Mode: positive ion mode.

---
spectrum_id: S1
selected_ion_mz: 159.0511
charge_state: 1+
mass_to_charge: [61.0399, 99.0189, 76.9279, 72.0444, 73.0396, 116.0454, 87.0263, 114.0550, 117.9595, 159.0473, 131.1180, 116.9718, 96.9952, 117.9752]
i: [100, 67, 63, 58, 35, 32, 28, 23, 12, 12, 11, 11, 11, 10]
ion: [null, "C3H3N2O2+ (loss of CH4N2O)", null, "C3H6NO+ (loss of CHN3O2)", "C2H5N2O+ (loss of C2H2N2O2)", "C3H6N3O2+ (loss of HNCO)", null, null, null, null, null, null, null, null]
Annotation: [M+H]+ of C4H6N4O3; best candidate, uncertain: Allantoin, NC(=O)NC1N=C(O)N=C1O. (p = 0.51). Observed at 763 s.
Chance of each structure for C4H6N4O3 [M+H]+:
  Allantoin, NC(=O)NC1N=C(O)N=C1O: 0.51
  (5-hydroxy-2-oxo-1H-imidazol-3-yl)urea, NC(=O)Nn1cc(O)[nH]c1=O: 0.04
  1-carbamoyl-3-(methylidenecarbamoyl)urea, C=NC(=O)NC(=O)NC(N)=O: 0.04
  6-amino-5-nitroso-1,3-diazinane-2,4-dione, NC1NC(=O)NC(=O)C1N=O: 0.03
  not listed: 0.38

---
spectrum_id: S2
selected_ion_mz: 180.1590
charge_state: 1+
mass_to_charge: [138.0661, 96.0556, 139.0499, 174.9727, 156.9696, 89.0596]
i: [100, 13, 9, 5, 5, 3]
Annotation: No annotation. Observed at 770 s.

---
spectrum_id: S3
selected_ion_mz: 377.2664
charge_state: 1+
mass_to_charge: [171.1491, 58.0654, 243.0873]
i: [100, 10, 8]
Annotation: Fragments with one fitting formula: 171.1491 C9H19N2O+, 58.0654 C3H8N+. Ranked ion formulas (unconfirmed): C18H38ClN4O2+ (score 0.29, explains 85%). Observed at 772 s.

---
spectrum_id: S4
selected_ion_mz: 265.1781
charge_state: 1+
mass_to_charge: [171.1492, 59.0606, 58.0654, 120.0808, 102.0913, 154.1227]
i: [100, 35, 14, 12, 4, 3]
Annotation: Fragments with one fitting formula: 171.1492 C9H19N2O+, 59.0606 C2H7N2+, 58.0654 C3H8N+. Observed at 772 s.

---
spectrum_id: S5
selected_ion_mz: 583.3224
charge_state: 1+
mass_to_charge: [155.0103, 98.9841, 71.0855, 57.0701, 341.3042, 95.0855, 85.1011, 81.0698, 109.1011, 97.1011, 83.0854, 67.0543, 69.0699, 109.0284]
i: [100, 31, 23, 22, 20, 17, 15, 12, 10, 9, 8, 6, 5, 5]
ion: ["C3H8O5P+", "H4O4P+", "C5H11+", "C4H9+", "C21H41O3+", "C7H11+", "C6H13+", "C6H9+", "C8H13+", "C7H13+", "C6H11+", "C5H7+", "C5H9+", "C6H5O2+"]
Annotation: Probably LPI 18:0, C27H53O12P, as [M+H-H2O]+. (p = 0.84). Observed at 772 s.

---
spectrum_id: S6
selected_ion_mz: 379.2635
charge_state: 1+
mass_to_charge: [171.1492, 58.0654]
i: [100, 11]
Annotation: Fragments with one fitting formula: 171.1492 C9H19N2O+, 58.0654 C3H8N+. Observed at 775 s.

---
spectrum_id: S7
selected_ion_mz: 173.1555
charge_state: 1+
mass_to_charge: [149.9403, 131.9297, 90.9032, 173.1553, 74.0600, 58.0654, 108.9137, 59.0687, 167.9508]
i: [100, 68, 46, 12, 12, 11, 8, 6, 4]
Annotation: Tentative composition C9H19N2O+. The selected precursor is its M+2 isotope peak. The spectrum may be mixed. Observed at 775 s.

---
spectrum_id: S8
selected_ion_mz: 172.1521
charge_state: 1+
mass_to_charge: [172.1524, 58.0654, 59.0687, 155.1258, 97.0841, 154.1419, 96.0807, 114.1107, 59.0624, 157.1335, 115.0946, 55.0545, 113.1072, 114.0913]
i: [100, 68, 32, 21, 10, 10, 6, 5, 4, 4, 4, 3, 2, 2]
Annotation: Ion formula C9H19N2O+; adduct and structure open. The selected precursor is its M+1 isotope peak. Observed at 776 s.

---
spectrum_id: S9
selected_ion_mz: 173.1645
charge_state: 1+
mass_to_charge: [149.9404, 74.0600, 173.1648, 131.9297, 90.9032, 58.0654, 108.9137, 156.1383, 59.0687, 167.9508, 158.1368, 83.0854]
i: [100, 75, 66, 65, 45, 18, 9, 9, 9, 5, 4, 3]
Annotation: Fragments with one fitting formula: 156.1383 C9H18NO+, 74.0600 C3H8NO+, 58.0654 C3H8N+. The spectrum may be mixed. Observed at 780 s.

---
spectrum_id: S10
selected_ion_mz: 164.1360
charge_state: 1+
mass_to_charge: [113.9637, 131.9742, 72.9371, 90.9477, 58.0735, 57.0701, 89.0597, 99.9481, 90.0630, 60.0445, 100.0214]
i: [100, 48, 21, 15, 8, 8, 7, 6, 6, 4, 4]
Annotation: Unknown. Observed at 782 s.

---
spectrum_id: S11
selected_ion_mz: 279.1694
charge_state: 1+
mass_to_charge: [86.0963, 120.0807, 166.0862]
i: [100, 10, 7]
ion: ["C5H12N+", "C8H10N+", "C9H12NO2+"]
Annotation: Tentatively H-Leu-Phe-OH, CC(C)CC(N)C(=O)NC(Cc1ccccc1)C(=O)O or a related isomer (C15H22N2O3, [M+H]+). Likely class: Carboxylic acids and derivatives. (p = 0.53). Observed at 786 s.
Chance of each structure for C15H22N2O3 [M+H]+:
  H-Leu-Phe-OH, CC(C)CC(N)C(=O)NC(Cc1ccccc1)C(=O)O: 0.53
  H-Ile-Phe, CCC(C)C(N)C(=O)NC(Cc1ccccc1)C(=O)O: 0.06
  not listed: 0.41

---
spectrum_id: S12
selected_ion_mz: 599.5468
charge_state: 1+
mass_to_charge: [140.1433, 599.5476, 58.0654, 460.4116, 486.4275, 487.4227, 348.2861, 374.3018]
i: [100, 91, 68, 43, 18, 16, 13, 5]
ion: ["C9H18N+", "C35H67N8+ precursor", "C3H8N+", "C26H50N7+", "C28H52N7+", "C27H51N8+", "C18H34N7+", "C20H36N7+"]
Annotation: Tentative composition C35H67N8+. (p = 0.70). Observed at 787 s.
Chance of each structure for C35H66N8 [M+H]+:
  CC(C)(C)CC(C)(C)Nc1nc2nc(n1)N(C1CC(C)(C)NC(C)(C)C1)CCCCCCN2C1CC(C)(C)NC(C)(C)C1: 0.16
  Cc1nc(NC2CCCCC2)nc(N(CCCCCCN(C)C2CC(C)(C)NC(C)(C)C2)C2CC(C)(C)NC(C)(C)C2)n1: 0.10
  not listed: 0.74

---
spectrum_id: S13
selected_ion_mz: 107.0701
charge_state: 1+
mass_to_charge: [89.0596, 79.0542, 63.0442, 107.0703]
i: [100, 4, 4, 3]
ion: ["C4H9O2+ (loss of H2O)", null, null, "C4H11O3+ precursor"]
Annotation: Tentatively Diethylene glycol, OCCOCCO or a related isomer (C4H10O3, [M+H]+). Likely class: Organooxygen compounds. (p = 0.52). Observed at 788 s.
Chance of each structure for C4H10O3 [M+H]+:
  Diethylene glycol, OCCOCCO: 0.47
  not listed: 0.53

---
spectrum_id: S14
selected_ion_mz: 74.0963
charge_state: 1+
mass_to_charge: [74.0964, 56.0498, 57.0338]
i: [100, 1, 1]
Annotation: Ion formula C4H12N+; adduct and structure open. Observed at 790 s.

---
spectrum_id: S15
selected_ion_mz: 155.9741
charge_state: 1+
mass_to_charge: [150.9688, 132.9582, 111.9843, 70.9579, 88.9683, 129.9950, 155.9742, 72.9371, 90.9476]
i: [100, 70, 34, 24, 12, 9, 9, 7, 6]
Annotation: Likely inorganic or metal-containing ion. (p = 0.80). Observed at 791 s.

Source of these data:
Organism or sample type: Mus musculus
Mass spectrometer: Thermo Exactive Plus Orbitrap
Material: bone marrow-derived macrophages
Method: HILIC, positive mode
Time: 9 h
Genotype: wild type
Treatment: cystine starvation plus LPS
Sample: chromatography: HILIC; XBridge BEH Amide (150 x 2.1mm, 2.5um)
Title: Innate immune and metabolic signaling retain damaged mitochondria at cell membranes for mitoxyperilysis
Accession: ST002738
